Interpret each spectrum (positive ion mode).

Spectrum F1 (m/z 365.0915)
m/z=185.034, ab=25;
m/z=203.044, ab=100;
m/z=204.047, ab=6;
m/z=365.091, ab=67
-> Candidate ion formulas, none certain: C11H17N4O10+ (score 0.13, explains 95%); C14H18N2NaO8+ (score 0.11, explains 100%). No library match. Retention 17 s.

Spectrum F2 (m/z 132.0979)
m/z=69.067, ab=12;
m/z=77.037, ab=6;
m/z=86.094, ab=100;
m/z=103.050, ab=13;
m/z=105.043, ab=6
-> Fragments with one fitting formula: 86.094 C5H12N+, 69.067 C5H9+. Often a marker: 86.094 (leucine or isoleucine immonium); isomers are possible. No confident formula. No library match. Retention 23 s.

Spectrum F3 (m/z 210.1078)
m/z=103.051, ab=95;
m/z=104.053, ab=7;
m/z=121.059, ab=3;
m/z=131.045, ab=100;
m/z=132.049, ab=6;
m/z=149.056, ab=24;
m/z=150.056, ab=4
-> [M+Na]+ of C9H17NO3; a weak lead is 4-methyl-2-(2-oxopropylamino)pentanoic acid, CC(=O)CNC(CC(C)C)C(=O)O or something close to it. Another ion of the same compound would help confirm this. Retention 27 s.
Peak formulas, by exact mass: 149.056 = C7H10NaO2+ (loss of C2H7NO)

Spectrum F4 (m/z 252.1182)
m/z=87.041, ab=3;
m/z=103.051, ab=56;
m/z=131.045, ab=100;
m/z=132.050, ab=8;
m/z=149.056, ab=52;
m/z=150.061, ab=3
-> Tentative composition C11H19NNaO4+. Another ion of the same compound would help confirm this. Retention 34 s.
Peak formulas, by exact mass: 149.056 = C7H10NaO2+

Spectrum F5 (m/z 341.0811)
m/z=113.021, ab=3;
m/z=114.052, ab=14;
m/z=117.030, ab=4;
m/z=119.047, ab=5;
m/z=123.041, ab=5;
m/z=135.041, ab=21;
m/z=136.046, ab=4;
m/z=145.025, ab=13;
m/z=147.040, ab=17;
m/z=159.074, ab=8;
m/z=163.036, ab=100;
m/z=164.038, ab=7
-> Tentative composition C15H17O9+. Another ion of the same compound would help confirm this. Retention 36 s.
Peak formulas, by exact mass: 119.047 = C8H7O+; 145.025 = C9H5O2+; 163.036 = C9H7O3+

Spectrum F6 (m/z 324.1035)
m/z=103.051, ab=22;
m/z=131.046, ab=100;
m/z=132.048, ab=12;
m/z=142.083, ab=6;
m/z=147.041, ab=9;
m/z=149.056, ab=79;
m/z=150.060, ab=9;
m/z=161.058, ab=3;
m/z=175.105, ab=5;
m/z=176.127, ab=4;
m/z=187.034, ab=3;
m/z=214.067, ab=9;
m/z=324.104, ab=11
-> Tentative composition C15H18NO7+. Retention 38 s.
Peak formulas, by exact mass: 103.051 = C8H7+; 142.083 = C7H12NO2+; 147.041 = C9H7O2+; 214.067 = C9H12NO5+; 324.104 = precursor

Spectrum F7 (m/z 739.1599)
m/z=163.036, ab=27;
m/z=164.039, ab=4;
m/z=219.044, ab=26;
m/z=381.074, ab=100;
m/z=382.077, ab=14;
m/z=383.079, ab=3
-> Likely formula C15H18O10 ([2M+Na]+, ion C30H36NaO20+). Another ion of the same compound would help confirm this. Retention 39 s.

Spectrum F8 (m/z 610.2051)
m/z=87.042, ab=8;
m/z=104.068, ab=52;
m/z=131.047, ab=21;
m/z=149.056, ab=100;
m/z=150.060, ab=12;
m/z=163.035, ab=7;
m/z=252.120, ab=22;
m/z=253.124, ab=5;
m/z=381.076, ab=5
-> Fragments with one fitting formula: 104.068 C4H10NO2+, 87.042 C4H7O2+. No confident formula. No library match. Retention 44 s.

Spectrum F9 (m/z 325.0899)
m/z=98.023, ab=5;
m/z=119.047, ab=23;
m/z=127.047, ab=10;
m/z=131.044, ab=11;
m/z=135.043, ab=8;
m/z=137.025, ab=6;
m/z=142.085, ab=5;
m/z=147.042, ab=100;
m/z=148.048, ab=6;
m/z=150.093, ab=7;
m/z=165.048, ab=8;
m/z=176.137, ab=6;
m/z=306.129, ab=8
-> Tentative composition C15H17O8+. Retention 61 s.
Peak formulas, by exact mass: 119.047 = C8H7O+; 135.043 = C8H7O2+; 147.042 = C9H7O2+

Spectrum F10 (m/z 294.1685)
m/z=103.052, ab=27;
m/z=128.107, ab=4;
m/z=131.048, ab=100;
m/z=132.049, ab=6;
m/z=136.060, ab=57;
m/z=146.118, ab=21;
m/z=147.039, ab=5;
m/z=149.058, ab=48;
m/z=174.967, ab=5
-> Tentative composition C16H24NO4+. Retention 67 s.
Peak formulas, by exact mass: 103.052 = C8H7+; 128.107 = C7H14NO+; 136.060 = C4H10NO4+; 146.118 = C7H16NO2+; 149.058 = C9H9O2+

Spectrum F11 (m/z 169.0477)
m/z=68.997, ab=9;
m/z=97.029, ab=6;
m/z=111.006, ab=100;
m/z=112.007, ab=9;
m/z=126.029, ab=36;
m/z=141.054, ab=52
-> Tentatively 2,6-Dimethoxyquinone, COC1=CC(=O)C=C(OC)C1=O (C8H8O4, [M+H]+). Likely class: Organooxygen compounds. Retention 84 s.
Peak formulas, by exact mass: 68.997 = C3HO2+; 97.029 = C5H5O2+ (loss of C3H4O2); 111.006 = C5H3O3+ (loss of C3H6O); 141.054 = C7H9O3+ (loss of CO)
Chance of each structure for C8H8O4 [M+H]+: 0.60 2,6-Dimethoxyquinone, COC1=CC(=O)C=C(OC)C1=O; 0.14 2,5-Dimethoxy-1,4-benzoquinone, COC1=CC(=O)C(OC)=CC1=O; 0.05 4,5-dimethoxycyclohexa-3,5-diene-1,2-dione, COC1=CC(=O)C(=O)C=C1OC; 0.04 3,5-dimethoxycyclohexa-3,5-diene-1,2-dione, COC1=CC(=O)C(=O)C(OC)=C1; 0.17 something else

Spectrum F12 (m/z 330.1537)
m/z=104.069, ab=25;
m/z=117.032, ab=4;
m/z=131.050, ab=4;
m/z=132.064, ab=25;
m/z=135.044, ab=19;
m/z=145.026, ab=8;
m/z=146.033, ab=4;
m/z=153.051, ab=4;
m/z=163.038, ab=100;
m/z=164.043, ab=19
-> Candidate ion formulas, none certain: C15H24NO7+ (score 0.73, explains 95%). Under C15H24NO7+: fragments: 163.038 C9H7O3+, 145.026 C9H5O2+, 135.044 C8H7O2+, 117.032 C8H5O+. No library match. Retention 87 s.

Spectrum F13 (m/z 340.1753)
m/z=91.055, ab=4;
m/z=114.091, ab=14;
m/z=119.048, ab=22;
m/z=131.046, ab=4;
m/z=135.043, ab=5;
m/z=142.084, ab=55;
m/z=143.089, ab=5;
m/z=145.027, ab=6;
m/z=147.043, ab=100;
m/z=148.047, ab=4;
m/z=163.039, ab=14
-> Candidate ion formulas, none certain: C17H26NO6+ (score 0.67, explains 90%). Under C17H26NO6+: fragment formulas: 163.039 C9H7O3+, 147.043 C9H7O2+, 145.027 C9H5O2+, 135.043 C8H7O2+, 119.048 C8H7O+, 91.055 C7H7+. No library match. Retention 105 s.

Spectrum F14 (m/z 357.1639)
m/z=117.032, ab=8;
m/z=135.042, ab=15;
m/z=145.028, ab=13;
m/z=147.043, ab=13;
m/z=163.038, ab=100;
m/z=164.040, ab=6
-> Candidate ion formulas, none certain: C16H25N2O7+ (score 0.19, explains 98%). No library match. Retention 113 s.

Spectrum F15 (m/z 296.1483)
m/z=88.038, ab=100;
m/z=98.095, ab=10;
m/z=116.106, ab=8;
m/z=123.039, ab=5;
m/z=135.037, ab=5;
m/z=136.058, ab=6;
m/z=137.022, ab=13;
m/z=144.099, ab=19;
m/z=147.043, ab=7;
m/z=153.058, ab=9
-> Fragments with one fitting formula: 98.095 C6H12N+, 88.038 C3H6NO2+. No confident formula. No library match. Retention 172 s.

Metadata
Source given for the study: food metagenome
Instrument: maXis
Sample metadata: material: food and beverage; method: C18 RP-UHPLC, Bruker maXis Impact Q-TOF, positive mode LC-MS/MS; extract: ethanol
Title: Global Foodomics dataset 3500
Accession: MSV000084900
